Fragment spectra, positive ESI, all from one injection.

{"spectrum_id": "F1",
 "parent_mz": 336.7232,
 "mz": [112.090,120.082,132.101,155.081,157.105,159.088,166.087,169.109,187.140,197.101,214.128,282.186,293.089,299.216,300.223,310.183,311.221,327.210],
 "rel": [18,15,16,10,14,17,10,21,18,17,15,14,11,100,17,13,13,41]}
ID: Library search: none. No formula scored well. Elutes at 3.9 min.

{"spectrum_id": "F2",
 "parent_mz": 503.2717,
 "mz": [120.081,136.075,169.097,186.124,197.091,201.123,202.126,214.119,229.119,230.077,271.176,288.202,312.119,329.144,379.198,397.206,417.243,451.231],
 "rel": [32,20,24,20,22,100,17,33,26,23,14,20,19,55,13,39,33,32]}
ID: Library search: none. No formula scored well. Low-mass fragments fit 169.097 C8H13N2O2+, 120.081 C8H10N+. Commonly read as 120.081 (phenylalanine immonium), though other structures fit. Elutes at 4.0 min.

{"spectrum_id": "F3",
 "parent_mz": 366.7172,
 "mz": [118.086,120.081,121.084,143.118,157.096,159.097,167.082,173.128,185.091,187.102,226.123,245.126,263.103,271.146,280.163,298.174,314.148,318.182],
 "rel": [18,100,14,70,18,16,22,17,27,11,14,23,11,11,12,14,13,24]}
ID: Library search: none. No formula scored well. Low-mass fragments fit 143.118 C7H15N2O+, 120.081 C8H10N+, 118.086 C5H12NO2+. Commonly read as 120.081 (phenylalanine immonium), though other structures fit. Elutes at 4.2 min.

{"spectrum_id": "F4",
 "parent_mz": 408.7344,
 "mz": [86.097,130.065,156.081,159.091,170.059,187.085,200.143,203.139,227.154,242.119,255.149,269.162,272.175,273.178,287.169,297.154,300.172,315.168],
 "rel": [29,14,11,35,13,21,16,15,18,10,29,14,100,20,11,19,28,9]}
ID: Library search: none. No formula scored well. Low-mass fragments fit 159.091 C10H11N2+, 130.065 C9H8N+, 86.097 C5H12N+. Commonly read as 159.091 (tryptophan immonium), 86.097 (leucine or isoleucine immonium), though other structures fit. Elutes at 4.3 min.

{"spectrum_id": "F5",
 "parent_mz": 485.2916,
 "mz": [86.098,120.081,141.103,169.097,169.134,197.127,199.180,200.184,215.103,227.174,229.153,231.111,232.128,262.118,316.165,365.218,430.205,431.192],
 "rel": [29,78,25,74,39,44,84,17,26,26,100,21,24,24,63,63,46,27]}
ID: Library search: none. No formula scored well. Low-mass fragments fit 169.134 C9H17N2O+, 169.097 C8H13N2O2+, 141.103 C7H13N2O+, 120.081 C8H10N+. Commonly read as 120.081 (phenylalanine immonium), though other structures fit. Elutes at 4.5 min.

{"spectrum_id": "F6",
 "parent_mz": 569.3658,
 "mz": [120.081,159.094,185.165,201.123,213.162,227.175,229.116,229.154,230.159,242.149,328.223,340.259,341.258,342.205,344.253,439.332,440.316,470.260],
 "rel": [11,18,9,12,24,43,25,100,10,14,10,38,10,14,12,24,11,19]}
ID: Ion formula probably C27H49N6O7+. This scan alone may not settle the call. (p = 0.80). Elutes at 4.6 min.
Peak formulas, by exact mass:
- 470.260 = C21H36N5O7+ (loss of C6H13N)
- 344.253 = C17H34N3O4+
- 342.205 = C18H30O6+•
- 341.258 = C22H33N2O+
- 340.259 = C18H34N3O3+
- 328.223 = C16H30N3O4+
- 242.149 = C11H20N3O3+
- 229.154 = C11H21N2O3+
- 229.116 = C8H15N5O3+•
- 227.175 = C12H23N2O2+
- 201.123 = C9H17N2O3+
- 185.165 = C10H21N2O+
- 120.081 = C8H10N+

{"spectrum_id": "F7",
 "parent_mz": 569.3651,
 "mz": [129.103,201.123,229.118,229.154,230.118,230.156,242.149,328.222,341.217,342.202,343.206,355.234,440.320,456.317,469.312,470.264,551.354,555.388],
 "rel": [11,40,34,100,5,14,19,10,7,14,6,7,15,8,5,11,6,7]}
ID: Ion formula probably C27H49N6O7+. This scan alone may not settle the call. (p = 0.76). Elutes at 4.7 min.
Peak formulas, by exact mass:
- 551.354 = C27H47N6O6+ (loss of H2O)
- 469.312 = C22H41N6O5+
- 456.317 = C22H42N5O5+
- 355.234 = C17H31N4O4+
- 342.202 = C16H28N3O5+
- 341.217 = C16H29N4O4+
- 328.222 = C16H30N3O4+
- 242.149 = C11H20N3O3+
- 229.154 = C11H21N2O3+
- 229.118 = C10H17N2O4+
- 201.123 = C9H17N2O3+
- 129.103 = C6H13N2O+

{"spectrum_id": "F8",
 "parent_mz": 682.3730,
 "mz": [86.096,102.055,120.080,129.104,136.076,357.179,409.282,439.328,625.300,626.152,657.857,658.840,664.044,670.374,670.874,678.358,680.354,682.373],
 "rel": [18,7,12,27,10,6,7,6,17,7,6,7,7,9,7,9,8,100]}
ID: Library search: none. No formula scored well. Low-mass fragments fit 136.076 C8H10NO+, 120.080 C8H10N+, 102.055 C4H8NO2+, 86.096 C5H12N+. Commonly read as 136.076 (tyrosine immonium), 120.080 (phenylalanine immonium), 86.096 (leucine or isoleucine immonium), though other structures fit. Elutes at 5.0 min.

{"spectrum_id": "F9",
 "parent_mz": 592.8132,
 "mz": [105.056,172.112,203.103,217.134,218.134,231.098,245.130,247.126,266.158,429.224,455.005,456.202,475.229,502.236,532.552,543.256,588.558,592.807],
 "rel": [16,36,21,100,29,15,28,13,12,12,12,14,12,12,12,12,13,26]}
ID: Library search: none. No formula scored well. Low-mass fragments fit 172.112 C12H14N+. Elutes at 5.0 min.

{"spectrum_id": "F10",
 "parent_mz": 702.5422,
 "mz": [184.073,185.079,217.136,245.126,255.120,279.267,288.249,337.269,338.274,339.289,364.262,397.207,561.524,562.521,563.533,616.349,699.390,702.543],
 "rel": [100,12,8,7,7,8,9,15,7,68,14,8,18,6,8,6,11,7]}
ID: Ion formula probably C39H77NO7P+. Likely class: Glycerophospholipids. (p = 0.88). Elutes at 5.9 min.
Peak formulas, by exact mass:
- 702.543 = C39H77NO7P+ (precursor)
- 562.521 = C36H68NO3+
- 561.524 = C37H69O3+
- 339.289 = C21H39O3+
- 279.267 = C19H35O+
- 184.073 = C5H15NO4P+

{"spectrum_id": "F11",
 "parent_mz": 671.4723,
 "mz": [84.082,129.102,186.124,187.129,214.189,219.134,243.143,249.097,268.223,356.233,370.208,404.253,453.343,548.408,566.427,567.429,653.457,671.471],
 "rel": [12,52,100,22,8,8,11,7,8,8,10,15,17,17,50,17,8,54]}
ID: C33H63N6O8+; most likely C33H62N6O8 as [M+H]+. No structure assigned. (p = 0.77). Elutes at 6.0 min.
Peak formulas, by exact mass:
- 671.471 = C33H63N6O8+ (precursor)
- 653.457 = C33H61N6O7+ (loss of H2O)
- 566.427 = C30H56N5O5+
- 370.208 = C16H28N5O5+
- 356.233 = C21H30N3O2+
- 186.124 = C8H16N3O2+
- 129.102 = C6H13N2O+

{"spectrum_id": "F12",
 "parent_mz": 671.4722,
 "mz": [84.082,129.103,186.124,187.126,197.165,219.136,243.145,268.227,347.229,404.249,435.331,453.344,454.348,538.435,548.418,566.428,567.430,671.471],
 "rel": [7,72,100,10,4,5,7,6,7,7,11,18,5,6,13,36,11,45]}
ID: C33H63N6O8+; most likely C33H62N6O8 as [M+H]+. No structure assigned. (p = 0.81). Elutes at 6.0 min.
Peak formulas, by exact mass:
- 671.471 = C33H63N6O8+ (precursor)
- 404.249 = C17H34N5O6+
- 347.229 = C15H31N4O5+
- 268.227 = C16H30NO2+
- 243.145 = C10H19N4O3+
- 219.136 = C10H15N6+
- 197.165 = C11H21N2O+
- 186.124 = C8H16N3O2+
- 129.103 = C6H13N2O+
- 84.082 = C5H10N+

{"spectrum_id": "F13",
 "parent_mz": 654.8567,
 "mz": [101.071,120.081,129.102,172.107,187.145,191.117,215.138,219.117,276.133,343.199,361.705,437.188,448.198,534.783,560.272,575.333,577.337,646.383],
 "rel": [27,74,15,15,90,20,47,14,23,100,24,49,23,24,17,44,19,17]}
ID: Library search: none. No formula scored well. Low-mass fragments fit 129.102 C6H13N2O+, 120.081 C8H10N+, 101.071 C4H9N2O+. Commonly read as 120.081 (phenylalanine immonium), though other structures fit. Elutes at 6.1 min.

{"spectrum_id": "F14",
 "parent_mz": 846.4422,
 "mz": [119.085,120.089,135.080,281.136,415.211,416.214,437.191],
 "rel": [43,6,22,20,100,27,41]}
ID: Ion formula probably C48H64NO12+. This ion alone may not settle the call. (p = 0.67). Elutes at 6.1 min.
Peak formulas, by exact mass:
- 437.191 = C33H25O+
- 415.211 = C24H31O6+
- 135.080 = C9H11O+
- 119.085 = C9H11+

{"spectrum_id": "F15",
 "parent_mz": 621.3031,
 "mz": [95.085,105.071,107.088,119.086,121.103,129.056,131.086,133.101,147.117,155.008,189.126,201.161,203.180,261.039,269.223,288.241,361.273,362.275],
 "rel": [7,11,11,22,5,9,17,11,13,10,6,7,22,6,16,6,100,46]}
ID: Probably LPI 20:4, C29H49O12P, as [M+H]+. (p = 0.81). Elutes at 6.3 min.
Peak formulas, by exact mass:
- 361.273 = C23H37O3+
- 261.039 = C13H9O6+
- 203.180 = C15H23+
- 189.126 = C13H17O+
- 147.117 = C11H15+
- 133.101 = C10H13+
- 131.086 = C10H11+
- 119.086 = C9H11+
- 95.085 = C7H11+

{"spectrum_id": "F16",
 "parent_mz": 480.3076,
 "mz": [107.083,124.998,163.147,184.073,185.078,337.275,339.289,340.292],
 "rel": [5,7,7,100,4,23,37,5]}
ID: Ion formula probably C23H47NO7P+. Likely class: Glycerophospholipids. (p = 0.86). Elutes at 6.4 min.
Peak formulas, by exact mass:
- 339.289 = C21H39O3+
- 184.073 = C5H15NO4P+

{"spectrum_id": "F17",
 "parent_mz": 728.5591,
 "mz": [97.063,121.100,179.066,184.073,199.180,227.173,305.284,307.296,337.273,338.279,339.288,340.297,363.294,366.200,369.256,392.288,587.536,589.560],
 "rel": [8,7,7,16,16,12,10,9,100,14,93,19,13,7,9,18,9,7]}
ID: Ion formula C41H79NO7P+; adduct and structure open. Likely class: Glycerophospholipids. This scan alone may not settle the call. (p = 0.97). Elutes at 6.4 min.
Peak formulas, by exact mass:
- 339.288 = C21H39O3+
- 337.273 = C21H37O3+
- 305.284 = C21H37O+
- 184.073 = C5H15NO4P+

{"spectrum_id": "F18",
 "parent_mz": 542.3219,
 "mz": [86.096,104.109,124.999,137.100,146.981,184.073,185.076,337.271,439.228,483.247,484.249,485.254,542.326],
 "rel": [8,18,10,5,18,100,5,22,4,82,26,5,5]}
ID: Ion formula C28H49NO7P+; adduct and structure open. This scan alone may not settle the call. Elutes at 6.6 min.

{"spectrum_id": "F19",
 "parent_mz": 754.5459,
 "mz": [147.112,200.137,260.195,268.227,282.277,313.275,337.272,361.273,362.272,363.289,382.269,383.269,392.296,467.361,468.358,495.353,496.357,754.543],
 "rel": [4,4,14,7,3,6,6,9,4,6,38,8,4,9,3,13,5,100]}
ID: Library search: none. No formula scored well. Low-mass fragments fit 147.112 C6H15N2O2+. Elutes at 6.7 min.

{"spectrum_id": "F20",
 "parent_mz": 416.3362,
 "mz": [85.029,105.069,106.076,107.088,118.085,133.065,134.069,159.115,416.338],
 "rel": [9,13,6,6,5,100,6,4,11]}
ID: Ion formula probably C23H46NO5+. This scan alone may not settle the call. (p = 0.81). Elutes at 6.7 min.
Peak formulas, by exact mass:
- 416.338 = C23H46NO5+ (precursor)
- 133.065 = C9H9O+
- 118.085 = C5H12NO2+
- 85.029 = C4H5O2+

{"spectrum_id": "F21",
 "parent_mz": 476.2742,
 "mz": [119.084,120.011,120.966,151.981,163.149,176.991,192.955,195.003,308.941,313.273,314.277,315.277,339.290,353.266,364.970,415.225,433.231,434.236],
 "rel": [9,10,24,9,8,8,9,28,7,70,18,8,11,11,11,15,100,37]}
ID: A weak lead: LPE 16:0, C21H44NO7P, [M+Na]+. This scan alone may not settle the call. (p = 0.69). Elutes at 6.7 min.
Peak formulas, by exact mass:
- 433.231 = C19H39NaO7P+ (loss of C2H5N)
- 353.266 = C19H38NaO4+
- 313.273 = C19H37O3+
- 195.003 = C3H9NaO6P+
- 163.149 = C12H19+

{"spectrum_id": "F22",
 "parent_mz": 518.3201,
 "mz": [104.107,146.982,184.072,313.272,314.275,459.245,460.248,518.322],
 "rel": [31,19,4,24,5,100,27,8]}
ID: Ion formula C24H50NNaO7P+; adduct and structure open. This scan alone may not settle the call. Elutes at 6.8 min.

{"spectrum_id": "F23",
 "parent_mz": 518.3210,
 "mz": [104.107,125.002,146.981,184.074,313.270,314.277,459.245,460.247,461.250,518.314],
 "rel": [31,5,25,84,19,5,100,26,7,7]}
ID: Ion formula C24H50NNaO7P+; adduct and structure open. This scan alone may not settle the call. Elutes at 6.8 min.

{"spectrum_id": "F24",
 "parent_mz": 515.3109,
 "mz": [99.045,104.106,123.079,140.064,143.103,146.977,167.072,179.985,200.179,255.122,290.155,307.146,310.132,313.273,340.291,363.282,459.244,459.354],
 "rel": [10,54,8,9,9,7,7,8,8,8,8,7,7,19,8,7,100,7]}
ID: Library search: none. No formula scored well. Elutes at 6.8 min.

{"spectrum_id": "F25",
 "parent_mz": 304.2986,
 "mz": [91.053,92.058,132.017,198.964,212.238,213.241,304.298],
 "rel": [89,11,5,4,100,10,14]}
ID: Likely Benzododecinium, CCCCCCCCCCCC[N+](C)(C)Cc1ccccc1 or a close isomer (C21H38N, [M]+). Likely class: Benzene and substituted derivatives. This scan alone may not settle the call. (p = 0.87). Elutes at 7.0 min.
Peak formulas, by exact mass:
- 304.298 = C21H38N+ (precursor)
- 212.238 = C14H30N+ (loss of C7H8)
- 91.053 = C7H7+
Chance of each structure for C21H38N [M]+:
- Benzododecinium, CCCCCCCCCCCC[N+](C)(C)Cc1ccccc1, p=0.87
- none of these, p=0.13

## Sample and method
Organism: Homo sapiens
Acquired on: maXis
Preparation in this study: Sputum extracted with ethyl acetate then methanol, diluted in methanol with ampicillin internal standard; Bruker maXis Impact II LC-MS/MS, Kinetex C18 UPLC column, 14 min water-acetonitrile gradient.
This injection: material: sputum; clinical group: cystic fibrosis; extract: ethyl acetate and methanol; method: Bruker maXis Impact II, C18 reversed-phase LC-MS/MS
Project: Longitudinal CF Sputum Samples
Accession: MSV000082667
